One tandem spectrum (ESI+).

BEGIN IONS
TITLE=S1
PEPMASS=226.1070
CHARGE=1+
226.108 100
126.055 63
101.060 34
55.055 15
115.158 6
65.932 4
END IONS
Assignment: Ion C11H16NO4+, likely [M+H]+ of C11H15NO4; structure open. Estimated probability 0.89. RT 4.1 min.
Annotated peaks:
m/z 55.055 C4H7+
m/z 101.060 C5H9O2+
m/z 126.055 C6H8NO2+
m/z 226.108 C11H16NO4+ (precursor)
Possible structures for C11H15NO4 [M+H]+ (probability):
Cc1c(O)c(=O)ccn1C1CCC(CO)O1: 0.22
5-(3-hydroxy-2-methyl-4-oxo-1-pyridinyl)pentanoic acid, Cc1c(O)c(=O)ccn1CCCCC(=O)O: 0.08
Cc1cn(C2CCC(CO)O2)c(=O)cc1O: 0.04
none of these: 0.66

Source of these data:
Species: Rattus norvegicus
Mass spectrometer: Q Exactive
Strain: Sprague Dawley
Extract: methanol-water methanol-water (1:1)
Treatment: control diet
Time: time point 1
Material: feces
Latitude and longitude as deposited: 42.06 N, 87.67 W
Method: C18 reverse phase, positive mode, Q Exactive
Title: ONR Primary - Stool and Plasma
